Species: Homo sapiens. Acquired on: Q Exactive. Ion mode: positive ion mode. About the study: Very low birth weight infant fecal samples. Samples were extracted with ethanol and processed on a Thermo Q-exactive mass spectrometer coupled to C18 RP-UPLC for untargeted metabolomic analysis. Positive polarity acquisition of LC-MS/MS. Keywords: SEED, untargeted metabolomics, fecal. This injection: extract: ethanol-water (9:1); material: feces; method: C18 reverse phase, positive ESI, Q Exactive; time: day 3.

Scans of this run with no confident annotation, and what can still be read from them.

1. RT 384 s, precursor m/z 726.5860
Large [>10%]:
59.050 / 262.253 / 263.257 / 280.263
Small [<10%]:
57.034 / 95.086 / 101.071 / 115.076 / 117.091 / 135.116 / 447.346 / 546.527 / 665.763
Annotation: Likely the lipid HexCer 36:2;O2 (C42H79NO8, [M+H]+).
Peak formulas, by exact mass: 546.527: C36H68NO2+ (loss of C6H12O6) | 280.263: C18H34NO+ | 262.253: C18H32N+ | 135.116: C10H15+ | 117.091: C6H13O2+ | 115.076: C6H11O2+ | 95.086: C7H11+ | 59.050: C3H7O+ | 57.034: C3H5O+

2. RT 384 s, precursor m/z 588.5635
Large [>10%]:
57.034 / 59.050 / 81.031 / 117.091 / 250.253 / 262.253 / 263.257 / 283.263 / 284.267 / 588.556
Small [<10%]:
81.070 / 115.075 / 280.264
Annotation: Fragments with one fitting formula: 59.050 C3H7O+, 57.034 C3H5O+.

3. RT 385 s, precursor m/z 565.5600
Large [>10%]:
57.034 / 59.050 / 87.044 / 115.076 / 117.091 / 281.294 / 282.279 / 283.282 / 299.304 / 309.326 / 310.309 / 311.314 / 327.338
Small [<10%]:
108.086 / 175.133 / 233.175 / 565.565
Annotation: Fragments with one fitting formula: 115.076 C6H11O2+, 87.044 C4H7O2+, 59.050 C3H7O+, 57.034 C3H5O+.

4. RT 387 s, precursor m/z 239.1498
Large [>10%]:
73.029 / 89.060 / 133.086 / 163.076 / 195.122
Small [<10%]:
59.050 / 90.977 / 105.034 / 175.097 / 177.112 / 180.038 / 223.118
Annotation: Likely pentaethylene glycol, OCCOCCOCCOCCOCCO (C10H22O6, [M+H]+). Likely class: Organooxygen compounds.
Possible structures for C10H22O6 [M+H]+ (probability): pentaethylene glycol, OCCOCCOCCOCCOCCO, p=87% | none of these, p=13%
Peak formulas, by exact mass: 223.118: C9H19O6+ (loss of CH4) | 195.122: C8H19O5+ (loss of C2H4O) | 177.112: C8H17O4+ from *CCOCCOCCOCCO | 175.097: C8H15O4+ (loss of C2H8O2) | 133.086: C6H13O3+ from *CCOCCOCCO | 105.034: C7H5O+ (loss of C3H18O5) | 89.060: C4H9O2+ from *CCOCCO | 73.029: C3H5O2+ (loss of C7H18O4) | 59.050: C3H7O+ (loss of C7H16O5)

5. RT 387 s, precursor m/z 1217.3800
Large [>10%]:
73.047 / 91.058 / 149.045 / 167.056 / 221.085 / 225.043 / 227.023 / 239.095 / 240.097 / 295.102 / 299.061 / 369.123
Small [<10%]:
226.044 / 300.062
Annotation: Reads as siloxane background ion.

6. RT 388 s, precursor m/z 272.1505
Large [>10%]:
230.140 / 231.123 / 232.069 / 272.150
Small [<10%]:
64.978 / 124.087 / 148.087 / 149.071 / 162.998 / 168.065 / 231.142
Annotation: Ion formula probably C14H18N5O+. Another ion of the same compound would help confirm this.
Peak formulas, by exact mass: 272.150: C14H18N5O+ (precursor) | 231.123: C12H15N4O+ (loss of C2H3N) | 230.140: C12H16N5+ (loss of C2H2O) | 149.071: C8H9N2O+ (loss of C6H9N3) | 148.087: C8H10N3+ (loss of C6H8N2O) | 124.087: C6H10N3+ (loss of C8H8N2O)

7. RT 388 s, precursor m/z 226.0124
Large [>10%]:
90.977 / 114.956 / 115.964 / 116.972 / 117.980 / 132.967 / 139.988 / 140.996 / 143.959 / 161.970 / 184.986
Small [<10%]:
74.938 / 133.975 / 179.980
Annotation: Reads as inorganic or metal-containing ion.

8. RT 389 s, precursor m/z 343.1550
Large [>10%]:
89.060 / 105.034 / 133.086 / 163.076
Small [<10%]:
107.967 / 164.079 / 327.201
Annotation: Tentatively Di(propylene glycol) dibenzoate, CC(COCC(C)OC(=O)c1ccccc1)OC(=O)c1ccccc1 (C20H22O5, [M+H]+).
Possible structures for C20H22O5 [M+H]+ (probability): Di(propylene glycol) dibenzoate, CC(COCC(C)OC(=O)c1ccccc1)OC(=O)c1ccccc1, p=59% | 2-(2-benzoyloxypropoxy)propyl benzoate, CC(COC(=O)c1ccccc1)OCC(C)OC(=O)c1ccccc1, p=11% | 3-(3-benzoyloxypropoxy)propyl benzoate, O=C(OCCCOCCCOC(=O)c1ccccc1)c1ccccc1, p=10% | 2-(1-benzoyloxypropan-2-yloxy)propyl benzoate, CC(COC(=O)c1ccccc1)OC(C)COC(=O)c1ccccc1, p=9% | none of these, p=11%
Peak formulas, by exact mass: 163.076: C10H11O2+ (loss of C10H12O3) | 105.034: C7H5O+
